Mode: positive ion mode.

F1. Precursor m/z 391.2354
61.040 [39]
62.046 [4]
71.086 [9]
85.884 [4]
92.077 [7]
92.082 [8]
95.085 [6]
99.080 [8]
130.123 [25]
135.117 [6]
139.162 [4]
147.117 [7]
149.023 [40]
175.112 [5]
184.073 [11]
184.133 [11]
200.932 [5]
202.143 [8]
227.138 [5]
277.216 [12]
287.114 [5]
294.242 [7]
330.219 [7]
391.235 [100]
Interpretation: Small ions: 147.117 C11H15+, 135.117 C10H15+, 130.123 C7H16NO+, 99.080 C6H11O+, 95.085 C7H11+, 71.086 C5H11+. RT = 789 s

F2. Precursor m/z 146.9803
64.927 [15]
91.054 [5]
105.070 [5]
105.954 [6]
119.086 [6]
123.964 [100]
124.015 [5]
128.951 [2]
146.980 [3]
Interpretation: Unknown. RT = 793 s

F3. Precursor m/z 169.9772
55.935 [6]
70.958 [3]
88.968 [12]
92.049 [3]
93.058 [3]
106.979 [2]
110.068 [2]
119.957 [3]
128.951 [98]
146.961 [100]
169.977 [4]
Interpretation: Likely inorganic or metal-containing ion. Confidence 0.80. RT = 793 s

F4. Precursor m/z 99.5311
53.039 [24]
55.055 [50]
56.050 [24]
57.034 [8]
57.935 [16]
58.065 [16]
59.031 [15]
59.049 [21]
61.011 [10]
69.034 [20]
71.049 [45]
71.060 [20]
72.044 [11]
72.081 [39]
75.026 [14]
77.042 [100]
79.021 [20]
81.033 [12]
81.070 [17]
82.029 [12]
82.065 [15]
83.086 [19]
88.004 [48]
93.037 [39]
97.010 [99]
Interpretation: No annotation. RT = 786 s

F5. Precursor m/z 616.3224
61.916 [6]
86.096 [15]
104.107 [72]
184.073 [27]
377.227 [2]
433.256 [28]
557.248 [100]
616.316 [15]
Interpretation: Ion formula probably C28H52NNaO10P+. Another ion of the same compound would help confirm this. Confidence 0.70. RT = 788 s.
Annotated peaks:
  616.316 = precursor
  557.248 = C25H43NaO10P+ (C3H9N lost)
  104.107 = C5H14NO+
  86.096 = C5H12N+

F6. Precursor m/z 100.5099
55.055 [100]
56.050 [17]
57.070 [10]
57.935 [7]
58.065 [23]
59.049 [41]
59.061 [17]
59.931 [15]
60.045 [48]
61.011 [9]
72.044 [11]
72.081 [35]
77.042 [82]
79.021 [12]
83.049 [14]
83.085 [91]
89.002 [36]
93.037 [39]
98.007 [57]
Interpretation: Unassigned. RT = 788 s

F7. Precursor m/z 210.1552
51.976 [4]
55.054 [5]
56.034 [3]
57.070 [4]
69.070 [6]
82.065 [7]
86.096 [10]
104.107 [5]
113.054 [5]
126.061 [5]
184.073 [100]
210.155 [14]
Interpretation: No confident match or formula. RT = 789 s

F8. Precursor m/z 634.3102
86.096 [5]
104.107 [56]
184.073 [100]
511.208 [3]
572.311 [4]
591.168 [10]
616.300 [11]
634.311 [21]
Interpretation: Ranked ion formulas (unconfirmed): C35H44N3O8+ 0.12. Precursor loses H2O to 616.300. Small ions: 104.107 C5H14NO+. RT = 791 s

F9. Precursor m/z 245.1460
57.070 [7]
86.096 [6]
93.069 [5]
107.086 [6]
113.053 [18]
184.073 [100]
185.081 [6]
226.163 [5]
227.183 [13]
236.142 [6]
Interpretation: Small ions: 86.096 C5H12N+, 57.070 C4H9+. RT = 788 s

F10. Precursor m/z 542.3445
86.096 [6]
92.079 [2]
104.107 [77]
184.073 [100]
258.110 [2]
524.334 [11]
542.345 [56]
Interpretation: Tentatively the lipid LPC 17:0;O2 (C25H52NO9P, [M+H]+). Confidence 0.69. RT = 792 s.
Annotated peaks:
  542.345 = precursor
  524.334 = C25H51NO8P+ (H2O lost)
  184.073 = C5H15NO4P+
  104.107 = C5H14NO+
  86.096 = C5H12N+

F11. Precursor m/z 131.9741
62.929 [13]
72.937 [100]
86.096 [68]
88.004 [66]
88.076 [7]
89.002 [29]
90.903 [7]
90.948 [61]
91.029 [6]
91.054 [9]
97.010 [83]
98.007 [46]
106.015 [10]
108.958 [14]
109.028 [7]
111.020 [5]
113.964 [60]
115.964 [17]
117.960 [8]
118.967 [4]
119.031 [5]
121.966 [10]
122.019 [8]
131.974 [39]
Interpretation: Probably not a sample metabolite as such: iron adduct ion, FeC2H6NO2+. Confidence 0.97. RT = 791 s

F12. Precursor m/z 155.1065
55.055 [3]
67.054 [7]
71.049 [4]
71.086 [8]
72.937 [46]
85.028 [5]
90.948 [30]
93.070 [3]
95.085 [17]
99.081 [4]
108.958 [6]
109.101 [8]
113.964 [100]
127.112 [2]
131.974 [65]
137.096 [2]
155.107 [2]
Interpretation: Ion C9H15O2+, likely [M+H]+ of C9H14O2; structure open. Much of the strong signal is not assigned to this ion. RT = 787 s

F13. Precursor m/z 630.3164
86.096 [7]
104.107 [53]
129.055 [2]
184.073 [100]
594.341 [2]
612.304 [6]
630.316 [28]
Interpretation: Small ions: 104.107 C5H14NO+, 86.096 C5H12N+. RT = 792 s

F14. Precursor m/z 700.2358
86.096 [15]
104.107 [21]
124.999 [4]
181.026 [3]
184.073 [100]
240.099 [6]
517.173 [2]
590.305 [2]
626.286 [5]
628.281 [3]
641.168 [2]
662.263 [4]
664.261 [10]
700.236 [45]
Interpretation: Precursor loses HCl to 664.261. Small ions: 104.107 C5H14NO+, 86.096 C5H12N+. RT = 792 s

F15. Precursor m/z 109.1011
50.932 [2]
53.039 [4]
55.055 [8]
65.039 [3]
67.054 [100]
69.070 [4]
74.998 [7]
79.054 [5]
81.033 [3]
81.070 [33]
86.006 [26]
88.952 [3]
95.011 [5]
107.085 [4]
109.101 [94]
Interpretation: Ion formula probably C8H13+. Confidence 0.63. RT = 788 s.
Annotated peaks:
  109.101 = precursor
  81.070 = C6H9+ (C2H4 lost)
  79.054 = C6H7+ (C2H6 lost)
  67.054 = C5H7+ (C3H6 lost)
  55.055 = C4H7+ (C4H6 lost)

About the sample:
Source: Homo sapiens
Method: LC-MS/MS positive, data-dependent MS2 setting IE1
Material: serum (reference material SRM 971)
Study: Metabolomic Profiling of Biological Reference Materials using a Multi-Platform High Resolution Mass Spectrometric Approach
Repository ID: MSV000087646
